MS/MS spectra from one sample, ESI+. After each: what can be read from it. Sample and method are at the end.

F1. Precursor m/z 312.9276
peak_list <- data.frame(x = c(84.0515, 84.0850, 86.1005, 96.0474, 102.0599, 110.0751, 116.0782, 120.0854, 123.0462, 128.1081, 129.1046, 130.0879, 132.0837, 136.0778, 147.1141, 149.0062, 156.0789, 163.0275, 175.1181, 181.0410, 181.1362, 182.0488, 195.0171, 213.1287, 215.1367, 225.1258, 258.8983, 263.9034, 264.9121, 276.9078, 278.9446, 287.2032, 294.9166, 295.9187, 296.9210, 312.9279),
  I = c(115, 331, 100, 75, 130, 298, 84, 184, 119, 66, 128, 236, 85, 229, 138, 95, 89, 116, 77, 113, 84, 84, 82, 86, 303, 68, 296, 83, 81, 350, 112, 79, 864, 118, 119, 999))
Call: Neutral losses: 3 H2O to 258.8983. Formula: undetermined. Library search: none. tR 2.0 min.

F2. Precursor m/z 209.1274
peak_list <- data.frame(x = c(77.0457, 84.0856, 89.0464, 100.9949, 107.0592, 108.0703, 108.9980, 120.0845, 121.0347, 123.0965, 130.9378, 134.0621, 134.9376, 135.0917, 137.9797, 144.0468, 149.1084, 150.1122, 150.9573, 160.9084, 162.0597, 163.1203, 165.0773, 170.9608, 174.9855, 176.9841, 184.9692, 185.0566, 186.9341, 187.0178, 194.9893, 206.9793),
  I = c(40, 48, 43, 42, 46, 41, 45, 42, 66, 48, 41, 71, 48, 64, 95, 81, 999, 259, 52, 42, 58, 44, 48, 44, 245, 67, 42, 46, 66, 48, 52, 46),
  annotation = c(NA, NA, NA, NA, NA, NA, NA, NA, NA, NA, NA, NA, NA, "C8H11N2+ (C3H6O2 lost)", NA, NA, "C9H13N2+ (C2H4O2 lost)", NA, NA, NA, NA, NA, NA, NA, NA, NA, NA, NA, NA, NA, NA, NA))
Call: Tentative composition C11H17N2O2+. tR 2.1 min.

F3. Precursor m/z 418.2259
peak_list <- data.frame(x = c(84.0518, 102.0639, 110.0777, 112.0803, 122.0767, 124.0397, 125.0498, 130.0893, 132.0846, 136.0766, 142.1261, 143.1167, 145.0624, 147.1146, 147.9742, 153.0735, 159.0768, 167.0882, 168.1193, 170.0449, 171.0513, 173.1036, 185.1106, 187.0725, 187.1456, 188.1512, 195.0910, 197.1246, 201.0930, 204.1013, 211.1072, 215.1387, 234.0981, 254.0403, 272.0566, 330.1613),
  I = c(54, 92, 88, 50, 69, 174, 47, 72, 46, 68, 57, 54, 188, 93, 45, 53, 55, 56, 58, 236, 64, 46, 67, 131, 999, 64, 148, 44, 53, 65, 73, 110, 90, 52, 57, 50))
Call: By mass alone: 159.0768 C6H11N2O3+, 136.0766 C8H10NO+. Formula: undetermined. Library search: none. tR 2.2 min.

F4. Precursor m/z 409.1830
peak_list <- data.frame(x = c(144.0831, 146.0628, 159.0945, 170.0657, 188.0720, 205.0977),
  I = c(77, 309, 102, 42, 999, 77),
  annotation = c(NA, NA, NA, NA, "C11H10NO2+", "C11H13N2O2+"))
Call: Likely formula C22H24N4O4 ([M+H]+, ion C22H25N4O4+). This scan alone may not settle the call. tR 2.3 min.

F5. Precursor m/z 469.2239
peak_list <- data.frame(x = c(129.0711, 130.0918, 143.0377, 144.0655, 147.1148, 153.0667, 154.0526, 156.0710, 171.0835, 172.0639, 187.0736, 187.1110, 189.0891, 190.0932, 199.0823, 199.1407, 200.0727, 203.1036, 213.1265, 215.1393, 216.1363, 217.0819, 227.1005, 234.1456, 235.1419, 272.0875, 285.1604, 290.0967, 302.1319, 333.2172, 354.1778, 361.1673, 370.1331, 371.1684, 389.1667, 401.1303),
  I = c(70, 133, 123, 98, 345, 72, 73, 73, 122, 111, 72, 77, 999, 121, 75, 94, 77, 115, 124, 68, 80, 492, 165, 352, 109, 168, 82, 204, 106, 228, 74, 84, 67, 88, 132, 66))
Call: By mass alone: 144.0655 C6H10NO3+, 129.0711 C10H9+. Formula: undetermined. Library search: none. tR 2.4 min.

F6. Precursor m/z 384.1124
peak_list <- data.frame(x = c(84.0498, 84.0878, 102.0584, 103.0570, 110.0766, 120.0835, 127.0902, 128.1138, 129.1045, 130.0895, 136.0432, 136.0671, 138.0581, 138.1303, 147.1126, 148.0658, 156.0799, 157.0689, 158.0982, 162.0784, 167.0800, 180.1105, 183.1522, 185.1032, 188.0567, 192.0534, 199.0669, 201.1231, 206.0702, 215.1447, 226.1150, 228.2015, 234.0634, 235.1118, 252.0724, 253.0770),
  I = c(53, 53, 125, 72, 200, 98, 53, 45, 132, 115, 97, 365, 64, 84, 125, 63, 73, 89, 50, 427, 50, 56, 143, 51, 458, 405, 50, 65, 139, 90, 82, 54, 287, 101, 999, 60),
  annotation = c(NA, NA, NA, NA, NA, NA, NA, NA, NA, NA, NA, NA, NA, NA, NA, NA, NA, NA, NA, "C7H8N5+", NA, NA, NA, "C7H13N4O2+", NA, NA, NA, NA, "C10H10N2O3+•", NA, NA, NA, "C9H8N5O3+", NA, NA, NA))
Call: Tentatively S-N6-succinyladenosine, O=C(O)CC(Nc1ncnc2c1ncn2C1OC(CO)C(O)C1O)C(=O)O (C14H17N5O8, [M+H]+). tR 2.4 min.
Structure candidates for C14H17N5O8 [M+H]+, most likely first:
S-N6-succinyladenosine, O=C(O)CC(Nc1ncnc2c1ncn2C1OC(CO)C(O)C1O)C(=O)O, p=60%
none of these, p=40%

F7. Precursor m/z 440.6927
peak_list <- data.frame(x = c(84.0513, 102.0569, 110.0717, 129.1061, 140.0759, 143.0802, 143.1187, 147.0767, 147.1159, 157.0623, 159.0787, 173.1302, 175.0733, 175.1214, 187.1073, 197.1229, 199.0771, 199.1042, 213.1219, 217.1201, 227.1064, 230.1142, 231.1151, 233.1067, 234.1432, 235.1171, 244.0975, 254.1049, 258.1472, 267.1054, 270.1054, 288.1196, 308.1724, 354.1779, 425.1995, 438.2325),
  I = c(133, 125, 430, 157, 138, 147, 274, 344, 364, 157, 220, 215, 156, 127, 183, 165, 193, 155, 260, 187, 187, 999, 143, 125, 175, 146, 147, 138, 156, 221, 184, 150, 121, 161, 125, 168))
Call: By mass alone: 147.0767 C5H11N2O3+, 143.1187 C7H15N2O+. Formula: undetermined. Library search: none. tR 2.5 min.

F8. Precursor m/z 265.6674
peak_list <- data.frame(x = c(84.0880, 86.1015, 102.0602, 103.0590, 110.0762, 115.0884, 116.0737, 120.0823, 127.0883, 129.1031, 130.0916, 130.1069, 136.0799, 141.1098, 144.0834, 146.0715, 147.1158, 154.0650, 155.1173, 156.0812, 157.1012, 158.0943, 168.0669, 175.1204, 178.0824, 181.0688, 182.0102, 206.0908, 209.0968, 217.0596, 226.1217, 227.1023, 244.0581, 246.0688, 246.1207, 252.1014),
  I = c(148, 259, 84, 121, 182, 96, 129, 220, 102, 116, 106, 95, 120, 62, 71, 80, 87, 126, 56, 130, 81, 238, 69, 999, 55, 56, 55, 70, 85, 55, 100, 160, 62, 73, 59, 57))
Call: Formula: undetermined. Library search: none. tR 2.6 min.

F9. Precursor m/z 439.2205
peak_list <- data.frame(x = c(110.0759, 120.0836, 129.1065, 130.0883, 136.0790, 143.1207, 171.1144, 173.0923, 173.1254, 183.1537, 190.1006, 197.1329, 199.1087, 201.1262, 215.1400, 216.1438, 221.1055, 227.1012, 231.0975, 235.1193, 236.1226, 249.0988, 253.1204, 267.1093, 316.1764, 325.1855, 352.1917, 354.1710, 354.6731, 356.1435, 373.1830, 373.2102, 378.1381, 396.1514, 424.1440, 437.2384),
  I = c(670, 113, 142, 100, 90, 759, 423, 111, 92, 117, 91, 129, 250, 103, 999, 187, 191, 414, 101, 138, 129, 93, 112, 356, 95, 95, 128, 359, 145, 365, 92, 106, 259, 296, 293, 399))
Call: By mass alone: 173.0923 C7H13N2O3+. Formula: undetermined. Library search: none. tR 2.7 min.

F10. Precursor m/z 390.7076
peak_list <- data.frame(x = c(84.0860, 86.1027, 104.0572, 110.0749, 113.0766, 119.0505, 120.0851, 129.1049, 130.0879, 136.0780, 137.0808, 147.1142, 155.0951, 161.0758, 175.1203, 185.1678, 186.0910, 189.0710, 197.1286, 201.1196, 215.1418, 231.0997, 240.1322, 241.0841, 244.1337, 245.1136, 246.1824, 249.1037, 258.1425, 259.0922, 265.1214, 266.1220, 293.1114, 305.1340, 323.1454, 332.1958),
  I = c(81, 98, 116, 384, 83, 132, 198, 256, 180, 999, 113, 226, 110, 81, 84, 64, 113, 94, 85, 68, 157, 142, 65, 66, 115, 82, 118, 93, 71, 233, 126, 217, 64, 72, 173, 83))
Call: Formula: undetermined. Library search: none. tR 2.9 min.

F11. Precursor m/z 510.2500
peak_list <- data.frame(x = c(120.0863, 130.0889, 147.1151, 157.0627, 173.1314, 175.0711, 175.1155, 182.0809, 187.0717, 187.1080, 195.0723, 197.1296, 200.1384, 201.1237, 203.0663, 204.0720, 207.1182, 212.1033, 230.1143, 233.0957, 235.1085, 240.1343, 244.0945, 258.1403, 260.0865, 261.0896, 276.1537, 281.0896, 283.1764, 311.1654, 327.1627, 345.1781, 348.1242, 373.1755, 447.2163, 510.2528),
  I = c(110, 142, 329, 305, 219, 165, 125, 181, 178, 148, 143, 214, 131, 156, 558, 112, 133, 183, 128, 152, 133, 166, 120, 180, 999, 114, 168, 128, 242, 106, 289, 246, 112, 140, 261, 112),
  annotation = c(NA, NA, NA, "C9H10NaO+", NA, "C6H11N2O4+", NA, "C9H12NO3+", "C7H11N2O4+", "C8H15N2O3+", "C4H11N4O5+", NA, "C7H19N3NaO2+", "C9H17N2O3+", "C7H11N2O5+", NA, "C16H15+", "C9H14N3O3+", "C9H16N3O4+", NA, "C12H15N2O3+", "C11H18N3O3+", NA, "C6H20N5O6+", "C7H15N3NaO6+", NA, "C9H23N3NaO5+", "C11H13N4O5+", NA, NA, NA, NA, NA, NA, NA, "C21H37N5NaO8+ (precursor)"))
Call: Tentative composition C21H37N5NaO8+. This ion alone may not settle the call. tR 3.0 min.

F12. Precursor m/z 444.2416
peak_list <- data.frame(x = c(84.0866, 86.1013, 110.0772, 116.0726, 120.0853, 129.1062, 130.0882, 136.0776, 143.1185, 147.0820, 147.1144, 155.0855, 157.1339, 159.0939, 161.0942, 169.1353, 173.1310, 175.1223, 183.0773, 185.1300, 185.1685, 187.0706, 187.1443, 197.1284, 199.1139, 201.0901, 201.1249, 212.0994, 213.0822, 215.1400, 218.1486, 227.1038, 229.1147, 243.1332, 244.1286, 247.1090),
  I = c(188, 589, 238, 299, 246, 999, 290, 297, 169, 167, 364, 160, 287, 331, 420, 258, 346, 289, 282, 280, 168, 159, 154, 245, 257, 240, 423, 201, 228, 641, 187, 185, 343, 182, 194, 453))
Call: By mass alone: 155.0855 C12H11+. Formula: undetermined. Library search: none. tR 3.0 min.

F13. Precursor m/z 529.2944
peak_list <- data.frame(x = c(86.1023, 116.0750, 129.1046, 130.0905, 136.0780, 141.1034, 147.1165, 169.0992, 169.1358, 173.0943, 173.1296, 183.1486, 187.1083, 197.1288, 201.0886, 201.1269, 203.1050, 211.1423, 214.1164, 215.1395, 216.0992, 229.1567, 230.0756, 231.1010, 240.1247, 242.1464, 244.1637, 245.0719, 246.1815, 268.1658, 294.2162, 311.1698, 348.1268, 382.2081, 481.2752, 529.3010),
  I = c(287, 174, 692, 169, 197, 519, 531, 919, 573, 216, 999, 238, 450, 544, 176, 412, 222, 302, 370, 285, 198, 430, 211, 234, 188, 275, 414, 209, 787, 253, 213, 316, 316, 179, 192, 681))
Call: By mass alone: 147.1165 C11H15+, 141.1034 C7H13N2O+. Formula: undetermined. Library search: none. tR 3.0 min.

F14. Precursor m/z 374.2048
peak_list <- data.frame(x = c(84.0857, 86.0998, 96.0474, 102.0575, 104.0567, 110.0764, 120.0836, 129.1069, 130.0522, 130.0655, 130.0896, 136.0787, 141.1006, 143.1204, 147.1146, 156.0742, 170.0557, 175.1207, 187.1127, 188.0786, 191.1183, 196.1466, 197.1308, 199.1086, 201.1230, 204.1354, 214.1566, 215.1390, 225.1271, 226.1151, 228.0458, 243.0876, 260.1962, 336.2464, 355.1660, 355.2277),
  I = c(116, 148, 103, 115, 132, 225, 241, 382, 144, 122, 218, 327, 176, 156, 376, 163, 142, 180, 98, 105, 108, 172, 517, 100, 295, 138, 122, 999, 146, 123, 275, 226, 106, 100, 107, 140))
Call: By mass alone: 170.0557 C6H8N3O3+, 130.0655 C9H8N+. Formula: undetermined. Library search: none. tR 3.3 min.

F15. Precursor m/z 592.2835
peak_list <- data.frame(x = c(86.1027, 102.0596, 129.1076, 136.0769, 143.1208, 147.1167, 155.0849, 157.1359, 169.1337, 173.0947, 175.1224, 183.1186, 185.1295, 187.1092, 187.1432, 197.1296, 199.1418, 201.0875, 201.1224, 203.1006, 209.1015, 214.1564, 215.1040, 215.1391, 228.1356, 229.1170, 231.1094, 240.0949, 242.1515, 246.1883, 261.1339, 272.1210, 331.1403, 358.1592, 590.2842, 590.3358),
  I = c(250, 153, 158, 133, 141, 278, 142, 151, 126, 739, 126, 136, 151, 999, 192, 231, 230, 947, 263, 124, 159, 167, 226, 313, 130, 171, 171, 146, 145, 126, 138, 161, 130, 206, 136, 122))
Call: By mass alone: 147.1167 C11H15+, 136.0769 C8H10NO+. Formula: undetermined. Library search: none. tR 3.3 min.

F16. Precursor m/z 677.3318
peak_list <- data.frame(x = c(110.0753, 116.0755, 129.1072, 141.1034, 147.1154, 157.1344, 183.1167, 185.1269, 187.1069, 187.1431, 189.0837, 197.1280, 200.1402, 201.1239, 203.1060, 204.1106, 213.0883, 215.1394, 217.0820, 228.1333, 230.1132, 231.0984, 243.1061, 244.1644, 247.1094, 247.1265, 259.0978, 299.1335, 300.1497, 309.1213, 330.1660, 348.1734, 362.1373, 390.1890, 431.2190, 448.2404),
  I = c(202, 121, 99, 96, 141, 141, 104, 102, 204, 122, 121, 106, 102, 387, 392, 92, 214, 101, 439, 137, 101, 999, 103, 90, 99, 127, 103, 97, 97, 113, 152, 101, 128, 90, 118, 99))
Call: By mass alone: 157.1344 C8H17N2O+, 141.1034 C7H13N2O+. Formula: undetermined. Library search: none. tR 3.3 min.

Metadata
Species: Mus musculus
Acquired on: maXis 4G
Study design: Mice were gavaged with vehicle or bile acids (glycocholic, taurocholic, a mix of novel phenylalanocholic, leucocholic and tyrosocholic acids, and PLT). Feces, blood and gut and liver tissues were sampled to follow bile acid metabolism and distribution.
Preparation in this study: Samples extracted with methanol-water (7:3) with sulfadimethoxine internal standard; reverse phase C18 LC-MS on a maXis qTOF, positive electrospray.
Sample metadata: material: caecum; extract: methanol-water (7:3); treatment: PLT bile acid gavage
Dataset: Bile acids gavage experiment
